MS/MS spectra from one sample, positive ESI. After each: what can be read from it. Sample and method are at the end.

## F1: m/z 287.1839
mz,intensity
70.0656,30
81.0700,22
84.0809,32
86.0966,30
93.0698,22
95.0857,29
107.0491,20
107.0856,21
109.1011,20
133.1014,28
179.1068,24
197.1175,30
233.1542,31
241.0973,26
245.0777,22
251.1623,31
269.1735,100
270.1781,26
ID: Losses from the precursor: H2O to 269.1735, 2 H2O to 251.1623. Low-mass fragments fit 133.1014 C10H13+, 109.1011 C8H13+, 107.0856 C8H11+, 95.0857 C7H11+, 93.0698 C7H9+, 86.0966 C5H12N+, 84.0809 C5H10N+, 81.0700 C6H9+, 70.0656 C4H8N+. No confident formula. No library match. Observed at 135 s.

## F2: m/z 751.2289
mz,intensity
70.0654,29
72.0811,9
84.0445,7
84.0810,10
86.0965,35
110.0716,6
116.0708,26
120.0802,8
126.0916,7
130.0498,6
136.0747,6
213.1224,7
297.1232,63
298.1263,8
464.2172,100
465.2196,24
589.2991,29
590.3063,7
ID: Low-mass fragments fit 130.0498 C5H8NO3+, 120.0802 C8H10N+, 116.0708 C5H10NO2+, 86.0965 C5H12N+, 84.0810 C5H10N+, 84.0445 C4H6NO+, 72.0811 C4H10N+, 70.0654 C4H8N+. No confident formula. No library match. Observed at 161 s.

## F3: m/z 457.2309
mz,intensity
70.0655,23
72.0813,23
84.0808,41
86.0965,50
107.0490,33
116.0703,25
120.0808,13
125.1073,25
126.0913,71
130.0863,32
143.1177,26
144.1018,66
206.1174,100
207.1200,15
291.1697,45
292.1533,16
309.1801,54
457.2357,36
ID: Low-mass fragments fit 125.1073 C7H13N2+, 120.0808 C8H10N+, 116.0703 C5H10NO2+, 86.0965 C5H12N+, 84.0808 C5H10N+, 72.0813 C4H10N+, 70.0655 C4H8N+. No confident formula. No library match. Observed at 170 s.

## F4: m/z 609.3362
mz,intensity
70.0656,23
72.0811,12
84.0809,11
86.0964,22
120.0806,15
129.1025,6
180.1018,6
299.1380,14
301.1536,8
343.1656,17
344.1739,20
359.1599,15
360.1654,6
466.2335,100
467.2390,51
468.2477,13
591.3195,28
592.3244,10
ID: Low-mass fragments fit 120.0806 C8H10N+, 86.0964 C5H12N+, 84.0809 C5H10N+, 72.0811 C4H10N+, 70.0656 C4H8N+. No confident formula. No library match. Observed at 181 s.

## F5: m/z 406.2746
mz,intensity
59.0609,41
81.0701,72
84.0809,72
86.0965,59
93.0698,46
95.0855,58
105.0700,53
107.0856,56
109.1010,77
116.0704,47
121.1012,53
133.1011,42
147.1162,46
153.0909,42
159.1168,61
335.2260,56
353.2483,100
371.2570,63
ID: Tentative formulas, best first: C27H36NO2+, score 0.56. Assuming C27H36NO2+: main product ions: 353.2483 C24H33O2+, 159.1168 C12H15+, 153.0909 C9H13O2+, 147.1162 C11H15+, 133.1011 C10H13+, 116.0704 C5H10NO2+, 109.1010 C8H13+, 107.0856 C8H11+, 105.0700 C8H9+, 95.0855 C7H11+, 93.0698 C7H9+, 86.0965 C5H12N+, 84.0809 C5H10N+, 81.0701 C6H9+. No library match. Observed at 182 s.

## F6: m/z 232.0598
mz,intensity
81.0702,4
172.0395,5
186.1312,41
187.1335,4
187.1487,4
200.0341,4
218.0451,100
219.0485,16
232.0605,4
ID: Tentative composition C12H10NO4+. Observed at 184 s.
Annotated peaks: m/z 172.0395 C10H6NO2+ (loss of C2H4O2) | m/z 200.0341 C11H6NO3+ (loss of CH4O) | m/z 218.0451 C11H8NO4+ (loss of CH2) | m/z 232.0605 C12H10NO4+ (precursor)

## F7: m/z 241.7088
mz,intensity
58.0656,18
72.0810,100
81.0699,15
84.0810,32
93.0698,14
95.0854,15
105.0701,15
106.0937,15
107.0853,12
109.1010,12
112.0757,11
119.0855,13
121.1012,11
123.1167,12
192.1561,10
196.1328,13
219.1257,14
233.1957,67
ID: No confident formula. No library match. Observed at 188 s.

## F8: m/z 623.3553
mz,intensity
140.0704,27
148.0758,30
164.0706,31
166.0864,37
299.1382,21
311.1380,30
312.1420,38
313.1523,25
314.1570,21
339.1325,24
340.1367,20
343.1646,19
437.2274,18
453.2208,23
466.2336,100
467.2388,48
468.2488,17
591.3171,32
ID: No confident formula. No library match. Observed at 189 s.

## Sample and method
Sample origin: Mus musculus
Acquired on: Q Exactive
Preparation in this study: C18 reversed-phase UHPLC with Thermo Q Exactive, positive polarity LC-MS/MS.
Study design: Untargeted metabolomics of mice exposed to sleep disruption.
Treatment: sleep disruption (group not specified)
Strain: C57BL/6N
Method: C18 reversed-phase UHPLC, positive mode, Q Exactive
Project: ONR MouseStudy
